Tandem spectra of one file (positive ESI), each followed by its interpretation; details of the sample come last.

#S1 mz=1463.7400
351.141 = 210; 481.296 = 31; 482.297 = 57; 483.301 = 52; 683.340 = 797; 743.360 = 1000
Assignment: Ion formula probably C76H112NaO26+. Much of the strong signal is not assigned to this ion. RT 3.7 min.

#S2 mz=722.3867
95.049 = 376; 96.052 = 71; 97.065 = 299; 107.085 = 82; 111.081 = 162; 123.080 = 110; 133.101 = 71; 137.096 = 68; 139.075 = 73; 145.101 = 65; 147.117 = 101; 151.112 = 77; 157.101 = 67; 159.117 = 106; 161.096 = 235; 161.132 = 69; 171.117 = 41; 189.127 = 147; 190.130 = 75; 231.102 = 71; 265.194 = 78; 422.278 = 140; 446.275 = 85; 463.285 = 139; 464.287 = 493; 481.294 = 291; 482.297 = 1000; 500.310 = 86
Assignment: Small ions: 161.132 C12H17+, 159.117 C12H15+, 157.101 C12H13+, 151.112 C10H15O+, 147.117 C11H15+, 145.101 C11H13+, 137.096 C9H13O+, 133.101 C10H13+, 123.080 C8H11O+, 111.081 C7H11O+, 107.085 C8H11+, 97.065 C6H9O+, 95.049 C6H7O+. RT 3.7 min.

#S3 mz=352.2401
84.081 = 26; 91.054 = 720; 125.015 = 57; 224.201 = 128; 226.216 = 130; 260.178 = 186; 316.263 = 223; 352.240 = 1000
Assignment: Ranked ion formulas (unconfirmed): C21H35ClNO+ 0.09. Precursor loses HCl to 316.263. Small ions: 91.054 C7H7+. Often a marker: 91.054 (benzyl or tropylium); isomers are possible. RT 4.1 min.

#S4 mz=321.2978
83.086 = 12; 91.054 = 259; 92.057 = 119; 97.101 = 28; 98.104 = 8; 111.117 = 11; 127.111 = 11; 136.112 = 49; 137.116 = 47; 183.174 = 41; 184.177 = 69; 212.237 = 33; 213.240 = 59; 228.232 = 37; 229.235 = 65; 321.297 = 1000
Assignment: Ion formula probably C21H38NO+. The selected precursor is its M+1 isotope peak. (p = 0.70). RT 4.3 min.

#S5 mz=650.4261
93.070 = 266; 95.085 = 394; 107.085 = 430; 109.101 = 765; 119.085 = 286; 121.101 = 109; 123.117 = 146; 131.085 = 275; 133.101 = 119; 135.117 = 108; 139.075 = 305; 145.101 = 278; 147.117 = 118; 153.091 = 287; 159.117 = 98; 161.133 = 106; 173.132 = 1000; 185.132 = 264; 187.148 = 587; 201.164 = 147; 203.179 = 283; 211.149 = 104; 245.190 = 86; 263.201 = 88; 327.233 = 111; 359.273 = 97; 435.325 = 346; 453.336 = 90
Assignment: Likely formula C36H56O9 ([M+NH4]+, ion C36H60NO9+). Likely class: Prenol lipids. (p = 0.85). RT 4.5 min.
Annotated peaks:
  93.070 = C7H9+
  95.085 = C7H11+
  107.085 = C8H11+
  109.101 = C8H13+
  119.085 = C9H11+
  121.101 = C9H13+
  123.117 = C9H15+
  131.085 = C10H11+
  133.101 = C10H13+
  135.117 = C10H15+
  139.075 = C8H11O2+
  145.101 = C11H13+
  147.117 = C11H15+
  153.091 = C9H13O2+
  159.117 = C12H15+
  161.133 = C12H17+
  173.132 = C13H17+
  185.132 = C14H17+
  187.148 = C14H19+
  201.164 = C15H21+
  203.179 = C15H23+
  245.190 = C17H25O+
  263.201 = C17H27O2+
  453.336 = C30H45O3+

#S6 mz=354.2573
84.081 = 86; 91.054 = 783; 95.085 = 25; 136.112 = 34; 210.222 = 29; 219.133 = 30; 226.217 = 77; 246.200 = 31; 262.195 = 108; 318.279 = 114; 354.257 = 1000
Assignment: Ranked ion formulas (unconfirmed): C19H36N3OS+ 0.13. Small ions: 91.054 C7H7+, 84.081 C5H10N+. Often a marker: 91.054 (benzyl or tropylium); isomers are possible. RT 4.6 min.

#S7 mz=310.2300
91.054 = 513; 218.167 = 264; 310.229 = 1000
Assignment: Likely formula C19H32ClN ([M+H]+, ion C19H33ClN+). (p = 0.86). RT 4.7 min.
Chance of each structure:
  N-benzyl-12-chlorododecan-1-amine, ClCCCCCCCCCCCCNCc1ccccc1 as [M+H]+, p=0.08
  benzyl-(chloromethyl)-decyl-methylazanium, CCCCCCCCCC[N+](C)(CCl)Cc1ccccc1 as [M]+, p=0.04
  not listed, p=0.88
Annotated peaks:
  91.054 = C7H7+
  218.167 = C12H25ClN+ (C7H8 lost)
  310.229 = C19H33ClN+ (precursor)

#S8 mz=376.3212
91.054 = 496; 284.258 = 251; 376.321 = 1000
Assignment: Likely formula C24H41NO2 ([M+H]+, ion C24H42NO2+). (p = 0.89). RT 4.7 min.
Annotated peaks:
  91.054 = C7H7+
  284.258 = C17H34NO2+ (C7H8 lost)
  376.321 = C24H42NO2+ (precursor)

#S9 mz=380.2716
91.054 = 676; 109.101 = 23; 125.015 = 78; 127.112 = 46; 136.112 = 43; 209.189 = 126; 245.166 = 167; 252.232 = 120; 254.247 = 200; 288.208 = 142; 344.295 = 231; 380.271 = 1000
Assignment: Precursor loses HCl to 344.295. Small ions: 136.112 C9H14N+, 127.112 C8H15O+, 91.054 C7H7+. Often a marker: 91.054 (benzyl or tropylium); isomers are possible. RT 5.0 min.

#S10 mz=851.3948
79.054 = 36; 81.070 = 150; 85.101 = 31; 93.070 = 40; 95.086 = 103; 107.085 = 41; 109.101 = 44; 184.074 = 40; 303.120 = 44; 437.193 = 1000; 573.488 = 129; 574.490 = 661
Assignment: Small ions: 95.086 C7H11+, 81.070 C6H9+. RT 5.0 min.

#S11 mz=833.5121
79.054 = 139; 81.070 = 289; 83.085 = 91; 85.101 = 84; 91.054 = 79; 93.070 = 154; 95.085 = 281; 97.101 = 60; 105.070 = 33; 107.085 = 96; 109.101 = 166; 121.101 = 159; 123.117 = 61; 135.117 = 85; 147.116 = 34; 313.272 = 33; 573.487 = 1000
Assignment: Tentatively the lipid PI 34:3 (C43H77O13P, [M+H]+). (p = 0.53). RT 5.4 min.
Annotated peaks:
  79.054 = C6H7+
  81.070 = C6H9+
  83.085 = C6H11+
  85.101 = C6H13+
  91.054 = C7H7+
  93.070 = C7H9+
  95.085 = C7H11+
  97.101 = C7H13+
  107.085 = C8H11+
  109.101 = C8H13+
  121.101 = C9H13+
  123.117 = C9H15+
  135.117 = C10H15+
  573.487 = C37H65O4+

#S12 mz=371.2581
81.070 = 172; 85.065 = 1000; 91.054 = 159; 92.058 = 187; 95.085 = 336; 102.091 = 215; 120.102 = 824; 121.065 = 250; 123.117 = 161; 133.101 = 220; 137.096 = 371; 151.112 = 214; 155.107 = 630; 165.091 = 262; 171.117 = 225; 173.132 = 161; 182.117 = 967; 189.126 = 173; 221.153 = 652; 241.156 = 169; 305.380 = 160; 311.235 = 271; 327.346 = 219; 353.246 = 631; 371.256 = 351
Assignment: Ion formula probably C24H35O3+. (p = 0.79). RT 5.4 min.
Annotated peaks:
  81.070 = C6H9+
  85.065 = C5H9O+
  91.054 = C7H7+
  95.085 = C7H11+
  121.065 = C8H9O+
  123.117 = C9H15+
  133.101 = C10H13+
  137.096 = C9H13O+
  151.112 = C10H15O+
  155.107 = C9H15O2+
  165.091 = C10H13O2+
  171.117 = C13H15+
  173.132 = C13H17+
  189.126 = C13H17O+
  221.153 = C14H21O2+
  353.246 = C24H33O2+ (H2O lost)
  371.256 = C24H35O3+ (precursor)

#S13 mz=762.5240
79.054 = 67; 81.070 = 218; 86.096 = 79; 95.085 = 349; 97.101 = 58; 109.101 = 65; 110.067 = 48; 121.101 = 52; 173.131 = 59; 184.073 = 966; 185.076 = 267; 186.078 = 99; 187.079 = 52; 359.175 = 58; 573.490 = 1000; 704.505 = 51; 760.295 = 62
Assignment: Ion formula probably C40H77NO10P+. A better scan would help confirm this. (p = 0.74). RT 5.7 min.
Annotated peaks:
  79.054 = C6H7+
  81.070 = C6H9+
  95.085 = C7H11+
  97.101 = C7H13+
  109.101 = C8H13+
  121.101 = C9H13+
  184.073 = C5H15NO4P+
  359.175 = C21H28O3P+
  573.490 = C37H65O4+

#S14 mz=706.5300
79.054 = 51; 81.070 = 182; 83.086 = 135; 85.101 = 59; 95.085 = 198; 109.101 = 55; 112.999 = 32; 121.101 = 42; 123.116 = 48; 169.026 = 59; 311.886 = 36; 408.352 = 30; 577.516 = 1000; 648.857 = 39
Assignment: Ranked ion formulas (unconfirmed): C38H78NO6P2+ 0.51. Assuming C38H78NO6P2+: peaks explained: 123.116 C9H15+, 121.101 C9H13+, 109.101 C8H13+, 95.085 C7H11+, 85.101 C6H13+, 83.086 C6H11+, 81.070 C6H9+, 79.054 C6H7+. RT 5.9 min.

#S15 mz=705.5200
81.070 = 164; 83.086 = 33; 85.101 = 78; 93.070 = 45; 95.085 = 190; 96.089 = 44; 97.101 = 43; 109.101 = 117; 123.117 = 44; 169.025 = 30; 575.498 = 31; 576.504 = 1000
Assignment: Small ions: 109.101 C8H13+, 95.085 C7H11+, 85.101 C6H13+, 81.070 C6H9+. RT 6.0 min.

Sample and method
Sample origin: Cucumis melo
MS platform: Q Exactive
Study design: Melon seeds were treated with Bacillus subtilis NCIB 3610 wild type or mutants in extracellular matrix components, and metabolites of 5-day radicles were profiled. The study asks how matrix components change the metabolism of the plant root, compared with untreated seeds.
This injection: extract: methanol; material: radicle section (root); time: 5 days after seed treatment; root section: inicio
Study: Roots metabolome analysis bacteria
Keywords: roots, muskmelon, bacillus subtilis, pgp
